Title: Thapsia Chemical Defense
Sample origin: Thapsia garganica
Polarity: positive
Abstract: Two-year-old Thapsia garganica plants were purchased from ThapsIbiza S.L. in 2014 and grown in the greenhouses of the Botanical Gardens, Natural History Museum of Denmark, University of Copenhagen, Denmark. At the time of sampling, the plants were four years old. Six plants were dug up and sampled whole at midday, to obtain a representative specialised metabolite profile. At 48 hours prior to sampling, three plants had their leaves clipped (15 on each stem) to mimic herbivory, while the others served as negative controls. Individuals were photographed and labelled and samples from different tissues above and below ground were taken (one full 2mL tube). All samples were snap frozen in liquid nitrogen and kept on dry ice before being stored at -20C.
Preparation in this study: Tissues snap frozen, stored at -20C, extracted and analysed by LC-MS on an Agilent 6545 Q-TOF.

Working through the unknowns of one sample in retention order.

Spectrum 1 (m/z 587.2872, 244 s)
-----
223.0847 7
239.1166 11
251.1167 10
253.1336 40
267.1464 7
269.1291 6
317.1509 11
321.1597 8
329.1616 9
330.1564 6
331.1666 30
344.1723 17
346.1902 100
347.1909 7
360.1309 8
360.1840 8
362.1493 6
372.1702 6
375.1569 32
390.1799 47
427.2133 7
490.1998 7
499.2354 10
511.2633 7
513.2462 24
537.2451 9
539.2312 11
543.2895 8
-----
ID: C33H39N4O6+; most likely C33H38N4O6 as [M+H]+. No structure assigned. Likely class: Tetrapyrroles and derivatives. Confidence 0.89.
Assigned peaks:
- 539.2312 C31H31N4O5+ (C2H8O lost)
- 537.2451 C32H33N4O4+ (CH6O2 lost)
- 513.2462 C30H33N4O4+ (C3H6O2 lost)
- 499.2354 C29H31N4O4+ (C4H8O2 lost)
- 390.1799 C23H24N3O3+ (C10H15NO3 lost)
- 372.1702 C23H22N3O2+
- 362.1493 C21H20N3O3+
- 346.1902 C22H24N3O+
- 344.1723 C19H24N2O4+•
- 321.1597 C20H21N2O2+
- 269.1291 C16H17N2O2+
- 253.1336 C16H17N2O+
- 251.1167 C16H15N2O+
- 239.1166 C15H15N2O+
- 223.0847 C14H11N2O+
Possible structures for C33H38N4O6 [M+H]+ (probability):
- CCC1=C(C)C(=Cc2[nH]c(C=C3N=C(C=C4NC(=O)C(C)=C4CC)C(C)=C3CCC(=O)O)c(CCC(=O)O)c2C)NC1=O, p=7%
- CCC1=C(C)C(=O)NC1=CC1=NC(=Cc2[nH]c(C=C3NC(=O)C(C)=C3CC)c(C)c2CCC(=O)O)C(CCC(=O)O)=C1C, p=5%
- something else, p=88%

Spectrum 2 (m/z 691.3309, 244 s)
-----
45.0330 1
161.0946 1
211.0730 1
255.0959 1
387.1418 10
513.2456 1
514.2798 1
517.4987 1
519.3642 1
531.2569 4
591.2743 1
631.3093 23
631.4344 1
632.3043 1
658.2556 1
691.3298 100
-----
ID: [M+Na]+ of C34H52O13; best candidate, uncertain: CC=C(C)C(=O)OC1C(C)=C2C(C1OC(=O)CCCCCCC)C(C)(OC(C)=O)CC(OC(=O)CCC)C(O)(C(C)(O)C(=O)O)C2O. Confidence 0.64.
Assigned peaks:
- 691.3298 C34H52NaO13+ precursor
- 211.0730 C12H12NaO2+
Possible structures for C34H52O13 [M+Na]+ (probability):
- CC=C(C)C(=O)OC1C(C)=C2C(C1OC(=O)CCCCCCC)C(C)(OC(C)=O)CC(OC(=O)CCC)C(O)(C(C)(O)C(=O)O)C2O, p=64%
- something else, p=36%

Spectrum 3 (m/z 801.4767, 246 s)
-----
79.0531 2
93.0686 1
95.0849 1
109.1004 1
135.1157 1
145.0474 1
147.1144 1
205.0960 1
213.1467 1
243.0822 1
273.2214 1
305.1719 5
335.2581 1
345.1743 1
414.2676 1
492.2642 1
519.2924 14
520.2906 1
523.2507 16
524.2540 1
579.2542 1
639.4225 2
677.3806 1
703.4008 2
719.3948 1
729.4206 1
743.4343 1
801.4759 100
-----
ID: Best ion formula, uncertain: C43H70NaO12+. Confidence 0.51.
Assigned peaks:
- 801.4759 C43H70NaO12+ precursor
- 677.3806 C35H58NaO11+ (C8H12O lost)
- 639.4225 C37H60NaO7+ (C6H10O5 lost)
- 345.1743 C13H29O10+
- 243.0822 C9H16NaO6+
- 145.0474 C4H10NaO4+
- 135.1157 C10H15+
- 109.1004 C8H13+
- 95.0849 C7H11+
- 93.0686 C7H9+
- 79.0531 C6H7+

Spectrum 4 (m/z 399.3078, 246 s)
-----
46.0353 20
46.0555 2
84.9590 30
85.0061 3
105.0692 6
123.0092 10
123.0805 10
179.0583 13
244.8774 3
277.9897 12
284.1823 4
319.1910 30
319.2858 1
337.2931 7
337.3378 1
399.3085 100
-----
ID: Best ion formula, uncertain: C21H44NaO5+. Another ion of the same compound would help confirm this. Much of the strong signal is not assigned to this ion.

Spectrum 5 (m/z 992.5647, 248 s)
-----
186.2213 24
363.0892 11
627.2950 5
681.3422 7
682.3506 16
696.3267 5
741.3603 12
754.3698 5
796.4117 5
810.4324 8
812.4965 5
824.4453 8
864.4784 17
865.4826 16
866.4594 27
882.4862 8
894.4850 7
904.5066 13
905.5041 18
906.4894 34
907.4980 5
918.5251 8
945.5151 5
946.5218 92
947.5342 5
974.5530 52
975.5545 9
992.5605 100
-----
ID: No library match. No confident formula. Mass differences fit H2O to 974.5530, C2H6O to 946.5218.

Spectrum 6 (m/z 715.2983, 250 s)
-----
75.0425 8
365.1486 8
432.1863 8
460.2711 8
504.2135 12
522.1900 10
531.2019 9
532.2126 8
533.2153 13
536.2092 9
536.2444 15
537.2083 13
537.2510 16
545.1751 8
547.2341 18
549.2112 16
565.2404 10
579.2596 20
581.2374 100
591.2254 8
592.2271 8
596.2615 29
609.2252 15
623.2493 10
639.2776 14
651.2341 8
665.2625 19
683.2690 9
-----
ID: C38H43N4O10+; most likely C38H42N4O10 as [M+H]+. No structure assigned. This scan alone may not settle the call. Confidence 0.71.
Assigned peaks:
- 683.2690 C37H39N4O9+ (CH4O lost)
- 665.2625 C37H37N4O8+ (CH6O2 lost)
- 651.2341 C37H35N2O9+ (CH8N2O lost)
- 639.2776 C36H39N4O7+ (C2H4O3 lost)
- 623.2493 C35H35N4O7+ (C3H8O3 lost)
- 609.2252 C35H33N2O8+ (C3H10N2O2 lost)
- 592.2271 C31H34N3O9+ (C7H9NO lost)
- 531.2019 C31H31O8+ (C7H12N4O2 lost)
- 522.1900 C32H28NO6+ (C6H15N3O4 lost)
- 432.1863 C19H30NO10+
- 365.1486 C21H21N2O4+
Possible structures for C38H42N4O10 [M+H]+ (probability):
- COC(=O)CCc1c(C)c2cc3nc(cc4nc(cc5[nH]c(cc1[nH]2)c(CCC(=O)OC)c5C)C(C)(CC(=O)OC)C4=O)C(C)(CC(=O)OC)C3=O, p=10%
- COC(=O)CCc1c(CC(=O)OC)c2cc3nc(cc4nc(cc5[nH]c(cc1[nH]2)c(CCC(=O)OC)c5CC(=O)OC)C(C)(C)C4=O)C(C)(C)C3=O, p=3%
- COC(=O)CCc1c(CC(=O)OC)c2cc3nc(cc4nc(cc5[nH]c(cc1[nH]2)c(CCC(=O)OC)c5CC(=O)OC)C(C)(C)C4=O)C(=O)C3(C)C, p=3%
- something else, p=84%

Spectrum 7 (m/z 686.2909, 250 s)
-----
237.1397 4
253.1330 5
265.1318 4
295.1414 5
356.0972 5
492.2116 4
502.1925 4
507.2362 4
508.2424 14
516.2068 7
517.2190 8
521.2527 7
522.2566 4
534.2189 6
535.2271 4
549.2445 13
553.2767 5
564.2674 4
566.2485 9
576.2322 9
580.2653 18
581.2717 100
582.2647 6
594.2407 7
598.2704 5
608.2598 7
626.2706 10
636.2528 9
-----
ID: Best ion formula, uncertain: C37H41N4O9+. What was isolated is the M+1 isotope of that ion.

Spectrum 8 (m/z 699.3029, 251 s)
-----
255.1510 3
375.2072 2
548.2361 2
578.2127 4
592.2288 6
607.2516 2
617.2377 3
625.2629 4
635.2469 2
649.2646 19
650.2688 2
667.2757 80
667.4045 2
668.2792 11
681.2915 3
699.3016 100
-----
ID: C38H43N4O9+; most likely C38H42N4O9 as [M+H]+. No structure assigned. Likely class: Tetrapyrroles and derivatives. Confidence 0.88.
Assigned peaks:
- 699.3016 C38H43N4O9+ precursor
- 667.2757 C37H39N4O8+ (CH4O lost)
- 649.2646 C37H37N4O7+ (CH6O2 lost)
- 625.2629 C35H37N4O7+ (C3H6O2 lost)
- 617.2377 C36H33N4O6+ (C2H10O3 lost)
Possible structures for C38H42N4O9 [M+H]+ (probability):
- COC(=O)CCC1=C(CC(=O)OC)c2cc3[nH]c(cc4nc(cc5[nH]c(cc1n2)c(CCC(=O)OC)c5CC(=O)OC)C(C)(C)C4=O)c(C)c3C, p=11%
- COC(=O)CCC1=C(CC(=O)OC)c2cc3[nH]c(cc4nc(cc5[nH]c(cc1n2)c(CCC(=O)OC)c5CC(=O)OC)C(=O)C4(C)C)c(C)c3C, p=7%
- something else, p=82%

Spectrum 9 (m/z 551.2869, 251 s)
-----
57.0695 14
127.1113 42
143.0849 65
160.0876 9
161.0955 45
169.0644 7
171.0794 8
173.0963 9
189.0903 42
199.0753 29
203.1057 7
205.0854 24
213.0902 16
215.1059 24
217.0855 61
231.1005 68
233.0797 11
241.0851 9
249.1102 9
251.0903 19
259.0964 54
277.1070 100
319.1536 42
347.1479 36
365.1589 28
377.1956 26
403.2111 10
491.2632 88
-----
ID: Best ion formula, uncertain: C29H43O10+. Confidence 0.78.
Assigned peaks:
- 491.2632 C27H39O8+ (C2H4O2 lost)
- 403.2111 C23H31O6+ (C6H12O4 lost)
- 377.1956 C21H29O6+ (C8H14O4 lost)
- 365.1589 C19H25O7+ (C10H18O3 lost)
- 347.1479 C19H23O6+
- 319.1536 C18H23O5+
- 277.1070 C15H17O5+
- 259.0964 C15H15O4+
- 251.0903 C13H15O5+
- 249.1102 C14H17O4+
- 241.0851 C15H13O3+
- 233.0797 C13H13O4+
- 231.1005 C14H15O3+
- 217.0855 C13H13O3+
- 215.1059 C14H15O2+
- 213.0902 C14H13O2+
- 205.0854 C12H13O3+
- 203.1057 C13H15O2+
- 199.0753 C13H11O2+
- 189.0903 C12H13O2+
- 173.0963 C12H13O+
- 171.0794 C12H11O+
- 169.0644 C12H9O+
- 161.0955 C11H13O+
- 143.0849 C11H11+
- 127.1113 C8H15O+
- 57.0695 C4H9+

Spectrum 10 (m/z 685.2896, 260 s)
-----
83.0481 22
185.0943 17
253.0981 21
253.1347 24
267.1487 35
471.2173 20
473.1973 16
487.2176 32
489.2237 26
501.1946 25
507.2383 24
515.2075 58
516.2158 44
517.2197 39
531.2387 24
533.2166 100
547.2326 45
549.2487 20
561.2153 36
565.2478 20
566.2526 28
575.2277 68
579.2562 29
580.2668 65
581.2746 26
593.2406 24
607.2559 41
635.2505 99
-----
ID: C37H41N4O9+; most likely C37H40N4O9 as [M+H]+. No structure assigned. This scan alone may not settle the call. Confidence 0.77.
Assigned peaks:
- 635.2505 C36H35N4O7+ (CH6O2 lost)
- 607.2559 C35H35N4O6+ (C2H6O3 lost)
- 593.2406 C34H33N4O6+ (C3H8O3 lost)
- 565.2478 C35H35NO6+•
- 561.2153 C35H31NO6+•
- 516.2158 C34H30NO4+ (C3H11N3O5 lost)
- 515.2075 C31H31O7+ (C6H10N4O2 lost)
- 501.1946 C24H29N4O8+ (C13H12O lost)
- 267.1487 C17H19N2O+
- 253.1347 C16H17N2O+
- 253.0981 C15H13N2O2+
- 83.0481 C5H7O+

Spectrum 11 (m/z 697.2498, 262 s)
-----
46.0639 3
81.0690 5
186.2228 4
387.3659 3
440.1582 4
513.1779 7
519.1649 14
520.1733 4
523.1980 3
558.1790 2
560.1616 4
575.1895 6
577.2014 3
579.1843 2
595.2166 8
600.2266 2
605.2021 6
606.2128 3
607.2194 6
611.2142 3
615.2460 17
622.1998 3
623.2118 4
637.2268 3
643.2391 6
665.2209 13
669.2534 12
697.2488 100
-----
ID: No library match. No confident formula. Mass differences fit CO to 669.2534, CH4O to 665.2209, C2H4O2 to 637.2268. Small ions: 46.0639 C2H8N+.

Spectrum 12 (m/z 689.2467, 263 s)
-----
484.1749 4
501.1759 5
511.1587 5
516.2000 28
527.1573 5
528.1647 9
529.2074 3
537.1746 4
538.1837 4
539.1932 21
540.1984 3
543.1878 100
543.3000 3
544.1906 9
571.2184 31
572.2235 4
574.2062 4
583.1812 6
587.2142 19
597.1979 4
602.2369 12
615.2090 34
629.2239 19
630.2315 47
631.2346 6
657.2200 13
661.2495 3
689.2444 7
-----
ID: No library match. Formula candidates: C34H41O15+ (score 0.20, explains 100%); C38H38N2NaO9+ (score 0.15, explains 97%). Mass differences fit CH4O to 657.2200, C2H4O2 to 629.2239, C6H10O4 to 543.1878.

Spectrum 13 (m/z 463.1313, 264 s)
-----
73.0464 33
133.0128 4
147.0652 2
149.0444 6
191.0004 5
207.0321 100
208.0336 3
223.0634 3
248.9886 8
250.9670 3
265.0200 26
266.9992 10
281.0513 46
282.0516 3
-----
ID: Reads as siloxane background ion. Confidence 0.95.

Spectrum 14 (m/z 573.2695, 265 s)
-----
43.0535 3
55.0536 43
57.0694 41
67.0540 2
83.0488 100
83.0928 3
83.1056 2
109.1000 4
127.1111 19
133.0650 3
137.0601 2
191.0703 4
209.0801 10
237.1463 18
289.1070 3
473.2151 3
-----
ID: [M+Na]+ of C29H42O10, probably Neohelmanthicin B, CC=C(C)C(=O)OC(c1cc(OC)c2c(c1)OCO2)C(C)OC(=O)C(C)(O)C(C)OC(=O)CCCCCCC. Confidence 0.77.
Assigned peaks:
- 209.0801 C11H13O4+
- 191.0703 C11H11O3+
- 127.1111 C8H15O+
- 109.1000 C8H13+
- 83.0488 C5H7O+
- 57.0694 C4H9+
- 55.0536 C4H7+
Possible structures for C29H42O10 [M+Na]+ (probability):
- Neohelmanthicin B, CC=C(C)C(=O)OC(c1cc(OC)c2c(c1)OCO2)C(C)OC(=O)C(C)(O)C(C)OC(=O)CCCCCCC, p=77%
- something else, p=23%

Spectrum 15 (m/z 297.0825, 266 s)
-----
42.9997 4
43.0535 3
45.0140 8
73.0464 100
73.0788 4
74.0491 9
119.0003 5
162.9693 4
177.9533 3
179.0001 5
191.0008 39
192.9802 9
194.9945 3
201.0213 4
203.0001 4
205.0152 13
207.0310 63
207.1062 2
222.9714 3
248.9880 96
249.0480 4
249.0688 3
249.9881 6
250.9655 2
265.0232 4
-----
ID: Reads as siloxane background ion. Confidence 0.95.

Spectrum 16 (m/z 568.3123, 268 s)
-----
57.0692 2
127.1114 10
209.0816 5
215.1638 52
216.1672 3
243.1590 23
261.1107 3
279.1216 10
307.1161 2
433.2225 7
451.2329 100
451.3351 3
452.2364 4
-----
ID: Best ion formula, uncertain: C29H46NO10+. Confidence 0.69.
Assigned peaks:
- 451.2329 C24H35O8+ (C5H11NO2 lost)
- 433.2225 C24H33O7+ (C5H13NO3 lost)
- 279.1216 C15H19O5+
- 243.1590 C13H23O4+
- 215.1638 C12H23O3+
- 209.0816 C11H13O4+
- 127.1114 C8H15O+
Possible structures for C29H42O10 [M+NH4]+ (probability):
- Neohelmanthicin B, CC=C(C)C(=O)OC(c1cc(OC)c2c(c1)OCO2)C(C)OC(=O)C(C)(O)C(C)OC(=O)CCCCCCC, p=39%
- something else, p=61%

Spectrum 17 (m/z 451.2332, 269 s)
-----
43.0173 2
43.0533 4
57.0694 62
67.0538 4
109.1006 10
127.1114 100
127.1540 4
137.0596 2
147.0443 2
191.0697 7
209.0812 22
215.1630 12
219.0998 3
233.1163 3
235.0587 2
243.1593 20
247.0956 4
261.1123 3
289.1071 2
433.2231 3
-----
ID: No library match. Formula candidates: C24H35O8+ (score 0.77, explains 97%); C23H36N2O5P+ (score 0.12, explains 97%); C25H31N4O4+ (score 0.08, explains 97%). The first would be C24H34O8 as [M+H]+. Assuming C24H35O8+: fragment formulas: 243.1593 C13H23O4+, 215.1630 C12H23O3+, 209.0812 C11H13O4+, 191.0697 C11H11O3+, 127.1114 C8H15O+, 109.1006 C8H13+, 67.0538 C5H7+, 57.0694 C4H9+.

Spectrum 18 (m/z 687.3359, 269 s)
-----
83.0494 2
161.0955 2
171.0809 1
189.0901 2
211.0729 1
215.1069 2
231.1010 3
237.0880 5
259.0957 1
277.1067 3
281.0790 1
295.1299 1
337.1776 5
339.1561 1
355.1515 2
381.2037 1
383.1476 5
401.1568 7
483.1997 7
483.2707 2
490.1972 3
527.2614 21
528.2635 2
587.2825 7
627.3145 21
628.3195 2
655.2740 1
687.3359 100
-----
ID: [M+Na]+ of C35H52O12; a weak lead is CC=C(C)C(=O)OC1C(C)=C2C(C1OC(=O)CCCCCCC)C(C)(OC(C)=O)CC(OC(=O)C(C)CC)C1(O)C2OC(=O)C1(C)O or something close to it. Likely class: Carboxylic acids and derivatives. Confidence 0.50.
Assigned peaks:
- 687.3359 C35H52NaO12+ precursor
- 483.1997 C25H32NaO8+
- 295.1299 C17H20NaO3+
- 277.1067 C15H17O5+
- 259.0957 C15H15O4+
- 237.0880 C14H14NaO2+
- 231.1010 C14H15O3+
- 215.1069 C14H15O2+
- 211.0729 C12H12NaO2+
- 189.0901 C12H13O2+
- 171.0809 C12H11O+
- 161.0955 C11H13O+
- 83.0494 C5H7O+
Possible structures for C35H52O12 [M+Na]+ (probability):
- CC=C(C)C(=O)OC1C(C)=C2C(C1OC(=O)CCCCCCC)C(C)(OC(C)=O)CC(OC(=O)C(C)CC)C1(O)C2OC(=O)C1(C)O, p=22%
- CC=C(C)C(=O)OC1C(C)=C2C(C1OC(=O)CCCC(C)CC)C(C)(OC(C)=O)CC(OC(=O)C(C)CC)C1(O)C2OC(=O)C1(C)O, p=7%
- CC=C(C)C(=O)OC1C(C)=C2C(C1OC(=O)CCCCC(C)C)C(C)(OC(C)=O)CC(OC(=O)C(C)CC)C1(O)C2OC(=O)C1(C)O, p=3%
- something else, p=68%

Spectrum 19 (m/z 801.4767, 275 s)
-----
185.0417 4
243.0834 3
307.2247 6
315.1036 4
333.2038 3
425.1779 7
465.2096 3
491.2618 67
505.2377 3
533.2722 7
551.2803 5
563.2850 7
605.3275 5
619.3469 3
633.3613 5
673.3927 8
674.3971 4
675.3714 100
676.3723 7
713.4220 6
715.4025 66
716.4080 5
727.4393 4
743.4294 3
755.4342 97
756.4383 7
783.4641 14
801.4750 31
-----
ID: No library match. No confident formula. Mass differences fit H2O to 783.4641, C2H6O to 755.4342.
